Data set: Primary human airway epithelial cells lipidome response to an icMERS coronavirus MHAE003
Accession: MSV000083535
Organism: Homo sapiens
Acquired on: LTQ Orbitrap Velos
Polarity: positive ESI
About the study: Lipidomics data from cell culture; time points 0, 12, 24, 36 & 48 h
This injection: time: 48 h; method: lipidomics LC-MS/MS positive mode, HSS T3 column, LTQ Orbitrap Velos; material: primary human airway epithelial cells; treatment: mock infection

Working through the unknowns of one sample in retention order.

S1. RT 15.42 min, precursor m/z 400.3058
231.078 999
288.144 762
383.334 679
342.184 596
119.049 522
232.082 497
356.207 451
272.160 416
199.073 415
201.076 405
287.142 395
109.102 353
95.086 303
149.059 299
Best ion formula, uncertain: C22H42NO5+. A better scan would help confirm this. Much of the strong signal is not assigned to this ion.

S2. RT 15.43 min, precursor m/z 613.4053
613.406 999 precursor
116.107 936 C6H14NO+
298.201 178 C16H28NO4+
216.123 146 C10H18NO4+
123.117 114 C9H15+
399.285 91 C21H39N2O5+
198.185 55 C12H24NO+
142.123 41 C8H16NO+
538.338 34
481.363 33
166.159 23
416.227 19
Likely formula C32H56N2O9 ([M+H]+, ion C32H57N2O9+). Estimated probability 0.76.

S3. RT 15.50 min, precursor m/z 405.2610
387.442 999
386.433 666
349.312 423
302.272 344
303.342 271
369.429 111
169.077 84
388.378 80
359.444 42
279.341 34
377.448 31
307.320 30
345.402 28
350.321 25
The ion is C22H38NaO5+. Another ion of the same compound would help confirm this. Much of the strong signal is not assigned to this ion.

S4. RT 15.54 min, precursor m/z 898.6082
133.086 999 C6H13O3+
291.232 632 C19H31O2+
247.206 625 C17H27O+
177.112 194 C8H17O4+
147.080 156 C10H11O+
121.065 145 C8H9O+
131.070 123 C6H11O3+
165.091 107 C10H13O2+
149.096 85 C10H13O+
273.221 81 C19H29O+
175.097 68 C8H15O4+
191.107 54 C12H15O2+
163.111 52 C11H15O+
209.117 50 C12H17O3+
[M+NH4]+ of C45H84O16; a weak lead is CCCCCCCCCc1ccc(OCCOCCOCCOCCOCCOCCOCCOCCOCCOCCOCCOCCOCCOCCOCCO)cc1 or something close to it. Estimated probability 0.52.
Chance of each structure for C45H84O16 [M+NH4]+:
- 25% CCCCCCCCCc1ccc(OCCOCCOCCOCCOCCOCCOCCOCCOCCOCCOCCOCCOCCOCCOCCO)cc1
- 4% CCCCCC(C)(CC)c1ccc(OCCOCCOCCOCCOCCOCCOCCOCCOCCOCCOCCOCCOCCOCCOCCO)cc1
- 71% not listed

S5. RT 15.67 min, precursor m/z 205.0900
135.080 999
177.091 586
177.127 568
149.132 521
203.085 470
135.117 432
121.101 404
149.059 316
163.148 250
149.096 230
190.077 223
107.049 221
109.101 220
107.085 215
Low-mass fragments fit 109.101 C8H13+.

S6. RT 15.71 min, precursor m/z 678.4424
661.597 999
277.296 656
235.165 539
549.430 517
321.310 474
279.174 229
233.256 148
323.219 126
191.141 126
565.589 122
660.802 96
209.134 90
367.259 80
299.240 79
The ion is C34H64NO12+. A better scan would help confirm this. Much of the strong signal is not assigned to this ion.

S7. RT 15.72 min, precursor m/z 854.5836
133.086 999 C6H13O3+
291.232 687 C19H31O2+
247.205 624 C17H27O+
177.112 171 C8H17O4+
121.065 168 C8H9O+
147.080 160 C10H11O+
165.091 130 C10H13O2+
131.070 106 C6H11O3+
149.096 91 C10H13O+
273.221 75 C19H29O+
163.112 63 C11H15O+
175.096 60 C8H15O4+
117.091 52 C6H13O2+
191.106 50 C12H15O2+
[M+NH4]+ of C43H80O15; a weak lead is CCCCCCCCCc1ccc(OCCOCCOCCOCCOCCOCCOCCOCCOCCOCCOCCOCCOCCOCCO)cc1 or something close to it. Estimated probability 0.52.
Chance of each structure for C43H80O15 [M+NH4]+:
- 23% CCCCCCCCCc1ccc(OCCOCCOCCOCCOCCOCCOCCOCCOCCOCCOCCOCCOCCOCCO)cc1
- 4% CCC(C)CCC(CC)c1ccc(OCCOCCOCCOCCOCCOCCOCCOCCOCCOCCOCCOCCOCCOCCO)cc1
- 3% CCCCCCC(C)(C)c1ccc(OCCOCCOCCOCCOCCOCCOCCOCCOCCOCCOCCOCCOCCOCCO)cc1
- 70% not listed

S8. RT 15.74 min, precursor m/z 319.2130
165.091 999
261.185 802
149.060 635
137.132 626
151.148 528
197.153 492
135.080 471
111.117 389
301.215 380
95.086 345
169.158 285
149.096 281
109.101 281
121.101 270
Low-mass fragments fit 151.148 C11H19+, 137.132 C10H17+, 121.101 C9H13+, 111.117 C8H15+, 109.101 C8H13+, 95.086 C7H11+. Candidate ion formulas, none certain: C17H27N4O2+ (score 0.08, explains 91%).

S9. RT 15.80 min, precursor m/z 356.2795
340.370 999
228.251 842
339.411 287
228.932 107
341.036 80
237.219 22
Best ion formula, uncertain: C20H38NO4+. A better scan would help confirm this. Much of the strong signal is not assigned to this ion.

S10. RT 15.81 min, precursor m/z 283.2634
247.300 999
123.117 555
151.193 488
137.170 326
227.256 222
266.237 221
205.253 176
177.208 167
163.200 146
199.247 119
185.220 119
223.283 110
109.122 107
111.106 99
The ion is C18H35O2+. A better scan would help confirm this. Much of the strong signal is not assigned to this ion.

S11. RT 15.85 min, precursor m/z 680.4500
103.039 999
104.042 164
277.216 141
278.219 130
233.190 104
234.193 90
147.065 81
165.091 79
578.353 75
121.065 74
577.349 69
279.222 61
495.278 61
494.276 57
Best ion formula, uncertain: C34H64NO12+. What was isolated is the M+2 isotope of that ion. Estimated probability 0.54.

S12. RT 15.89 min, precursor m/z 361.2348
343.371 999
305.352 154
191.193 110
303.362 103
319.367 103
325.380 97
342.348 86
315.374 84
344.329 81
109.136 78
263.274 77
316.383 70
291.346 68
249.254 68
Best ion formula, uncertain: C20H34NaO4+. Another ion of the same compound would help confirm this. Much of the strong signal is not assigned to this ion.

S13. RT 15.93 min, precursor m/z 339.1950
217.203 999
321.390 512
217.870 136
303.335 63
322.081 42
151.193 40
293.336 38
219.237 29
Best ion formula, uncertain: C22H27O3+. A better scan would help confirm this. Much of the strong signal is not assigned to this ion.

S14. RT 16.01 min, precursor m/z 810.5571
133.086 999 C6H13O3+
291.232 683 C19H31O2+
247.205 603 C17H27O+
177.112 187 C8H17O4+
121.065 171 C8H9O+
147.080 168 C10H11O+
165.091 129 C10H13O2+
131.070 112 C6H11O3+
149.096 84 C10H13O+
273.221 67 C19H29O+
163.111 62 C11H15O+
175.096 57 C8H15O4+
207.998 51
209.116 50 C12H17O3+
[M+NH4]+ of C41H76O14; a weak lead is CCCCCCCCCc1ccc(OCCOCCOCCOCCOCCOCCOCCOCCOCCOCCOCCOCCOCCO)cc1 or something close to it. Likely class: Phenol ethers. Estimated probability 0.53.
Chance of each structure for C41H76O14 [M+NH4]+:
- 38% CCCCCCCCCc1ccc(OCCOCCOCCOCCOCCOCCOCCOCCOCCOCCOCCOCCOCCO)cc1
- 6% CCC(C)CCC(CC)c1ccc(OCCOCCOCCOCCOCCOCCOCCOCCOCCOCCOCCOCCOCCO)cc1
- 5% CCCCCCC(C)(C)c1ccc(OCCOCCOCCOCCOCCOCCOCCOCCOCCOCCOCCOCCOCCO)cc1
- 4% CCCCCC(C)(CC)c1ccc(OCCOCCOCCOCCOCCOCCOCCOCCOCCOCCOCCOCCOCCO)cc1
- 47% not listed

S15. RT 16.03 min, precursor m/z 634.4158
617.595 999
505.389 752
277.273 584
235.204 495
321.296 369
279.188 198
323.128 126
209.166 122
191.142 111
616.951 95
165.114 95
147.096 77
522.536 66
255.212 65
The ion is C32H60NO11+. A better scan would help confirm this. Much of the strong signal is not assigned to this ion.

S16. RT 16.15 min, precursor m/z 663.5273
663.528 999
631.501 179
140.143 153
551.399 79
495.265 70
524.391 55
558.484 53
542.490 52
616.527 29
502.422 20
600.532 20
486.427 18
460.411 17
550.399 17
Neutral losses: CH4O to 631.501. Low-mass fragments fit 140.143 C9H18N+.

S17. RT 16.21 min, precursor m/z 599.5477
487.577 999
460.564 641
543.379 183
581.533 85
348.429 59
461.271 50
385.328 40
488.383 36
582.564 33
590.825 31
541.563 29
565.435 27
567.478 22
Best ion formula, uncertain: C35H67N8+. A better scan would help confirm this. Much of the strong signal is not assigned to this ion.

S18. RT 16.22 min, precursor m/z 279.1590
149.023 999 C8H5O3+
261.220 92
109.101 60 C8H13+
95.086 53 C7H11+
123.117 44 C9H15+
121.101 42 C9H13+
135.117 34
177.127 32
137.132 31
221.189 31
139.075 30
195.138 30
243.210 29
151.148 28
Likely formula C16H22O4 ([M+H]+, ion C16H23O4+). Likely class: Benzene and substituted derivatives. Estimated probability 0.93.
Chance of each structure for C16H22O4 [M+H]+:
- 30% Dibutyl phthalate, CCCCOC(=O)c1ccccc1C(=O)OCCCC
- 7% Diisobutyl phthalate, CC(C)COC(=O)c1ccccc1C(=O)OCC(C)C
- 5% MEHP, CCCCC(CC)COC(=O)c1ccccc1C(=O)O
- 58% not listed

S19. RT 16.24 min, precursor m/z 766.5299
133.086 999 C6H13O3+
291.232 694 C19H31O2+
247.205 536 C17H27O+
177.112 203 C8H17O4+
165.091 170 C10H13O2+
121.065 152 C8H9O+
147.080 137 C10H11O+
131.070 101 C6H11O3+
149.096 77 C10H13O+
273.221 76 C19H29O+
115.075 63 C6H11O2+
191.106 58 C12H15O2+
175.096 58 C8H15O4+
209.117 53 C12H17O3+
[M+NH4]+ of C39H72O13; a weak lead is CCCCCCCCCc1ccc(OCCOCCOCCOCCOCCOCCOCCOCCOCCOCCOCCOCCO)cc1 or something close to it. Likely class: Phenol ethers. Estimated probability 0.53.
Chance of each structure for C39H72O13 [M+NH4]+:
- 36% CCCCCCCCCc1ccc(OCCOCCOCCOCCOCCOCCOCCOCCOCCOCCOCCOCCO)cc1
- 4% CCC(C)CCC(CC)c1ccc(OCCOCCOCCOCCOCCOCCOCCOCCOCCOCCOCCOCCO)cc1
- 3% CCCCCCC(C)(C)c1ccc(OCCOCCOCCOCCOCCOCCOCCOCCOCCOCCOCCOCCO)cc1
- 57% not listed

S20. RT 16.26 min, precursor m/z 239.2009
182.154 999
221.189 527 C15H25O+
113.060 465 C6H9O2+
109.101 421 C8H13+
123.117 383 C9H15+
193.195 380 C14H25+
222.185 356
137.132 330 C10H17+
196.169 290
137.096 267 C9H13O+
95.086 256 C7H11+
155.107 241 C9H15O2+
124.112 217
123.080 211 C8H11O+
Likely formula C15H26O2 ([M+H]+, ion C15H27O2+). Estimated probability 0.81.

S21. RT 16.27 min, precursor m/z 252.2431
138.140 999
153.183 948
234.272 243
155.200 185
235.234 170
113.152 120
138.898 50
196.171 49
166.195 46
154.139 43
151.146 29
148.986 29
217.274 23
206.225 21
The ion is C15H30N3+. A better scan would help confirm this. Much of the strong signal is not assigned to this ion.

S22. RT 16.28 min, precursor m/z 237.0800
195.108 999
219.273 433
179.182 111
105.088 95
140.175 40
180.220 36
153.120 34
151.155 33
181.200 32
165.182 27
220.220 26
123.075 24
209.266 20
Best ion formula, uncertain: C10H13N4OS+. A better scan would help confirm this. Much of the strong signal is not assigned to this ion.

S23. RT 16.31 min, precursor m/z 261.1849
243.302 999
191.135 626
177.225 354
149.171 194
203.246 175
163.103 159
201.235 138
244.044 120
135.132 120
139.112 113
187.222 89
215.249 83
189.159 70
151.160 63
The ion is C17H25O2+. A better scan would help confirm this. Much of the strong signal is not assigned to this ion.

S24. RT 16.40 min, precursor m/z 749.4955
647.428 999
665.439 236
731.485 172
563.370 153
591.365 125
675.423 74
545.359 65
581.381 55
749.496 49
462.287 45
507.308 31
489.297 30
Neutral losses: H2O to 731.485. Candidate ion formulas, none certain: C46H69O8+ (score 0.69, explains 95%); C44H70NaO8+ (score 0.19, explains 95%); C41H69N2O10+ (score 0.09, explains 100%). Top candidate: [M+H]+ of C46H68O8. If C46H69O8+: fragment formulas: 731.485 C46H67O7+, 675.423 C42H59O7+, 665.439 C41H61O7+, 647.428 C41H59O6+, 591.365 C37H51O6+, 581.381 C36H53O6+, 563.370 C36H51O5+, 545.359 C36H49O4+.

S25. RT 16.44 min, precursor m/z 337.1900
281.130 999 C17H17N2O2+
225.067 219 C13H9N2O2+
149.059 80 C9H9O2+
319.262 70
337.191 63 precursor
123.117 56 C9H15+
109.101 50 C8H13+
248.164 39
135.080 33
95.086 31
301.253 31
164.083 27
121.101 25
149.132 21
Best ion formula, uncertain: C21H25N2O2+. Estimated probability 0.76.

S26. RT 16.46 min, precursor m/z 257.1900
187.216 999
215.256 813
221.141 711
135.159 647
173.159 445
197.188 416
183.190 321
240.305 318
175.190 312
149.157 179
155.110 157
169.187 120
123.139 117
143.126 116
The ion is C18H25O+. A better scan would help confirm this. Much of the strong signal is not assigned to this ion.

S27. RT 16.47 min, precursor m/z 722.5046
133.086 999 C6H13O3+
291.232 703 C19H31O2+
247.205 472 C17H27O+
177.112 217 C8H17O4+
121.065 172 C8H9O+
165.091 170 C10H13O2+
147.080 140 C10H11O+
131.070 93 C6H11O3+
149.096 79 C10H13O+
273.221 66 C19H29O+
209.117 61 C12H17O3+
191.107 54 C12H15O2+
163.112 49 C11H15O+
193.122 47 C12H17O2+
[M+NH4]+ of C37H68O12; a weak lead is CCCCCCCCCc1ccc(OCCOCCOCCOCCOCCOCCOCCOCCOCCOCCOCCO)cc1 or something close to it. Likely class: Phenol ethers. Estimated probability 0.53.
Chance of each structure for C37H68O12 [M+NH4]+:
- 39% CCCCCCCCCc1ccc(OCCOCCOCCOCCOCCOCCOCCOCCOCCOCCOCCO)cc1
- 5% CCCCCCC(C)(C)c1ccc(OCCOCCOCCOCCOCCOCCOCCOCCOCCOCCOCCO)cc1
- 5% CCC(C)CCC(CC)c1ccc(OCCOCCOCCOCCOCCOCCOCCOCCOCCOCCOCCO)cc1
- 4% CCCCCC(C)(CC)c1ccc(OCCOCCOCCOCCOCCOCCOCCOCCOCCOCCOCCO)cc1
- 47% not listed

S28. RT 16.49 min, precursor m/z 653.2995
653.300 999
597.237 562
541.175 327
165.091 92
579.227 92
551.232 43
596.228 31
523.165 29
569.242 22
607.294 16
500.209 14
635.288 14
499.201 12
Neutral losses: C4H8 to 597.237. Candidate ion formulas, none certain: C29H49O16+ (score 0.82, explains 97%). Top candidate: [M+H]+ of C29H48O16. If C29H49O16+: peaks explained: 597.237 C25H41O16+, 579.227 C25H39O15+, 551.232 C24H39O14+, 541.175 C21H33O16+, 523.165 C21H31O15+, 165.091 C10H13O2+.

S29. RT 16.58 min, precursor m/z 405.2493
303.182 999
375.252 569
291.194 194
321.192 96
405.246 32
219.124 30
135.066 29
Candidate ion formulas, none certain: C21H33N4O4+ (score 0.11, explains 100%).
